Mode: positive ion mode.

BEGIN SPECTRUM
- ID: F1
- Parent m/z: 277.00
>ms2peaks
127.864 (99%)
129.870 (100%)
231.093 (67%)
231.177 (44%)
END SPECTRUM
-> Likely inorganic or metal-containing ion. This scan alone may not settle the call. (p = 0.78). tR 441 s.

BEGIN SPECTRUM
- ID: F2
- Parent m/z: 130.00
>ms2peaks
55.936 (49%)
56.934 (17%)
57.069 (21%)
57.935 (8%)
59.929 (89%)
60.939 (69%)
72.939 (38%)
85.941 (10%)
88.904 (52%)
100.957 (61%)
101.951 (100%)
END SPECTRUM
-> Likely inorganic or metal-containing ion. This scan alone may not settle the call. (p = 0.78). tR 441 s.

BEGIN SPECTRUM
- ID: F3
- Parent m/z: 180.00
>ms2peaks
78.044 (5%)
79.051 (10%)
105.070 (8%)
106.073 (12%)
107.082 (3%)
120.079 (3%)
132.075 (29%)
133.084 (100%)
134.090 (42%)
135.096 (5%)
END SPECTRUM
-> Likely inorganic or metal-containing ion. This scan alone may not settle the call. (p = 0.78). tR 441 s.

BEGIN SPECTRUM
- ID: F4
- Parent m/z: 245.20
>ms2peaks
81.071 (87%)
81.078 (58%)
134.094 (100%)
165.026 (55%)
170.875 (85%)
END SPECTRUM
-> Likely inorganic or metal-containing ion. This scan alone may not settle the call. (p = 0.78). tR 442 s.

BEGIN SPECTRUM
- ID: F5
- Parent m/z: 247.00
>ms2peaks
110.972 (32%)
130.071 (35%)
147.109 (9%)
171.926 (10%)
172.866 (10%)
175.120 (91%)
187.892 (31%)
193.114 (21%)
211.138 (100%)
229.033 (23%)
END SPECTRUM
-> Likely inorganic or metal-containing ion. This scan alone may not settle the call. (p = 0.78). tR 442 s.

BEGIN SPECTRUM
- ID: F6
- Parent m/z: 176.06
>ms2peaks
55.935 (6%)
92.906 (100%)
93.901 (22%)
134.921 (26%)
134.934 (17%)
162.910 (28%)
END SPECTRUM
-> Likely inorganic or metal-containing ion. This scan alone may not settle the call. (p = 0.78). tR 442 s.

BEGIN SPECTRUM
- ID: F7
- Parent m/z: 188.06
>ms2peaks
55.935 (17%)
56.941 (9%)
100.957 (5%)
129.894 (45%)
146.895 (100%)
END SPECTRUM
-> Likely inorganic or metal-containing ion. (p = 0.80). tR 442 s.

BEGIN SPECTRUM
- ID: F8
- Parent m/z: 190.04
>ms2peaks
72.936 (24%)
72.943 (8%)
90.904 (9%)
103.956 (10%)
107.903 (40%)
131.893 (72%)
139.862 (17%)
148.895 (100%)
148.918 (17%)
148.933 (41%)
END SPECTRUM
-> Likely inorganic or metal-containing ion. (p = 0.80). tR 442 s.

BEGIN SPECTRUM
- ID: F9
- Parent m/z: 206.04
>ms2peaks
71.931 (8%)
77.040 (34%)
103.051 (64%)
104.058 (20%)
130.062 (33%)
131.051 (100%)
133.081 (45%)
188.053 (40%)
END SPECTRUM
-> Likely inorganic or metal-containing ion. This scan alone may not settle the call. (p = 0.78). tR 443 s.

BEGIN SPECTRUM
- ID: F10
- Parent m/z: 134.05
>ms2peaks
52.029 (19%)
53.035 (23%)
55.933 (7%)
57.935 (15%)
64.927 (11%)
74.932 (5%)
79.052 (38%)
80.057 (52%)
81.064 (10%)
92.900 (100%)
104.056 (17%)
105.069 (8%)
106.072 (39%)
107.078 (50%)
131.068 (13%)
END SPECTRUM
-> Likely inorganic or metal-containing ion. This scan alone may not settle the call. (p = 0.78). tR 443 s.

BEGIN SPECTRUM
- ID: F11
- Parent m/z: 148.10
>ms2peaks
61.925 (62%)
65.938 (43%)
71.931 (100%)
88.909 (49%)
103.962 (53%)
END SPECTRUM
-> Likely inorganic or metal-containing ion. This scan alone may not settle the call. (p = 0.78). tR 443 s.

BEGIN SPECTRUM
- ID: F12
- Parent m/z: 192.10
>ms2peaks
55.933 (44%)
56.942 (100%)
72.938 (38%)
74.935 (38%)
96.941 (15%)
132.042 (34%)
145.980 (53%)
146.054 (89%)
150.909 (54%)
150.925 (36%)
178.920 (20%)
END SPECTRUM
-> Likely inorganic or metal-containing ion. This scan alone may not settle the call. (p = 0.78). tR 443 s.

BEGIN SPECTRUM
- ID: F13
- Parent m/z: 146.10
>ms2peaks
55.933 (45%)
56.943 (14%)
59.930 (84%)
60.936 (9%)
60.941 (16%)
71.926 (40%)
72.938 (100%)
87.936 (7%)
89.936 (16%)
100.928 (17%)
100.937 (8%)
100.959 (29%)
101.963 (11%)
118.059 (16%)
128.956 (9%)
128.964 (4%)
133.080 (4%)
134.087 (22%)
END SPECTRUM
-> Likely inorganic or metal-containing ion. (p = 0.80). tR 443 s.

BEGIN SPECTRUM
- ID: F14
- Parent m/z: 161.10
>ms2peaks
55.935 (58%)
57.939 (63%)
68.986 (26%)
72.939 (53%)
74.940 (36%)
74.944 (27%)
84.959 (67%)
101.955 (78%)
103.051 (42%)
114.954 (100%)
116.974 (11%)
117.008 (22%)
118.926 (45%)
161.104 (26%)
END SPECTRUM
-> Likely inorganic or metal-containing ion. This scan alone may not settle the call. (p = 0.78). tR 443 s.

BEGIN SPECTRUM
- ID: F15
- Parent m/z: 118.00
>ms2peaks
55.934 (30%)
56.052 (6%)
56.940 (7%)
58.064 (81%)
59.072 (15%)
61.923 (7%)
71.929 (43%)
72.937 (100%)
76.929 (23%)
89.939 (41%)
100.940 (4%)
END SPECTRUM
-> Likely inorganic or metal-containing ion. (p = 0.80). tR 443 s.

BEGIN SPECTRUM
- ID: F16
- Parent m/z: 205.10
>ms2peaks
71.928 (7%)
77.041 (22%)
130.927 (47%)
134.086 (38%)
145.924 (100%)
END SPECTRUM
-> Likely inorganic or metal-containing ion. This scan alone may not settle the call. (p = 0.78). tR 444 s.

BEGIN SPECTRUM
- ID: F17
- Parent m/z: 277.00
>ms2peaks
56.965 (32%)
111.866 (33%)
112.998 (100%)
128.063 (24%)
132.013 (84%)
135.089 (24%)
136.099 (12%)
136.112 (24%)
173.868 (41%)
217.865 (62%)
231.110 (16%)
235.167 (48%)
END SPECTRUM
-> Likely inorganic or metal-containing ion. This scan alone may not settle the call. (p = 0.78). tR 444 s.

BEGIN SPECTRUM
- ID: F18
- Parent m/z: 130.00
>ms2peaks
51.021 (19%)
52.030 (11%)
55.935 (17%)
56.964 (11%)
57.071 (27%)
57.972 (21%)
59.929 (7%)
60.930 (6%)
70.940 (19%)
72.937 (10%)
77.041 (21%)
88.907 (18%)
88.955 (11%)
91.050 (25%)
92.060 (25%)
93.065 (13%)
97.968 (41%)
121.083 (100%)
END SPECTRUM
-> Likely inorganic or metal-containing ion. This scan alone may not settle the call. (p = 0.78). tR 444 s.

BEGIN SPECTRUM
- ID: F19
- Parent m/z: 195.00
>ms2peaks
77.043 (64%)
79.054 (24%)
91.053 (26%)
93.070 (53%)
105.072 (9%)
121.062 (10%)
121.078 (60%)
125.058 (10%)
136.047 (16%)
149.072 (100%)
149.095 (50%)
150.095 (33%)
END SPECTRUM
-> Unknown. tR 444 s.

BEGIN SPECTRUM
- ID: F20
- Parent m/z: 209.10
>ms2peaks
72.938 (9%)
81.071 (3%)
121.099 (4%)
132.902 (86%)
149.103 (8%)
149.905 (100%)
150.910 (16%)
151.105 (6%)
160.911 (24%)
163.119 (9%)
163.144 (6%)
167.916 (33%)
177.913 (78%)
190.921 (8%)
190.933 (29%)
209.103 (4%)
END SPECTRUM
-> Likely inorganic or metal-containing ion. (p = 0.80). tR 444 s.

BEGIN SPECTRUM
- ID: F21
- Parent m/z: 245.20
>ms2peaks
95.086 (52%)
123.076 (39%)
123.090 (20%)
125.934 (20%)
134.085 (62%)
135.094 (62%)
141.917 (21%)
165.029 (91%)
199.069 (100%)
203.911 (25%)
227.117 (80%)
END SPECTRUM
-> Likely inorganic or metal-containing ion. This scan alone may not settle the call. (p = 0.78). tR 444 s.

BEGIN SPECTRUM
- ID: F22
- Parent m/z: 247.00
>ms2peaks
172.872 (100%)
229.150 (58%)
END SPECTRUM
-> Likely inorganic or metal-containing ion. This scan alone may not settle the call. (p = 0.78). tR 444 s.

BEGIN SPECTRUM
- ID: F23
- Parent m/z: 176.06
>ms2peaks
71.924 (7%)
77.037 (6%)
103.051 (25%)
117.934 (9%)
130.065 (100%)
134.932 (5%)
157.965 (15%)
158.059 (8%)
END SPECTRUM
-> Likely inorganic or metal-containing ion. This scan alone may not settle the call. (p = 0.78). tR 445 s.

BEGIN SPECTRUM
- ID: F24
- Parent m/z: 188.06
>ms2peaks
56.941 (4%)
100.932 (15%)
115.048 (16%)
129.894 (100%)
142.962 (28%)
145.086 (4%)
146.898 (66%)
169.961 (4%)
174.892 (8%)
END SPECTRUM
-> Likely inorganic or metal-containing ion. (p = 0.80). tR 445 s.

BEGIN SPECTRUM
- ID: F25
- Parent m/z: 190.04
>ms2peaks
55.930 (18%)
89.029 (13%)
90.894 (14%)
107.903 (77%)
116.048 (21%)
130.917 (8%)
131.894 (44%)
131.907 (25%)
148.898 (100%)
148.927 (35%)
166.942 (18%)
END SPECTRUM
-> Likely inorganic or metal-containing ion. (p = 0.80). tR 445 s.

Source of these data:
Organism: Mus musculus
Instrument: ABI Sciex 5600 TripleTOF
Sample: material: serum; treatment: PCB126; genotype: wild type; chromatography: Reversed phase; ACQUITY UPLC BEH C18 (100 x 2.1mm,1.7um)
Project: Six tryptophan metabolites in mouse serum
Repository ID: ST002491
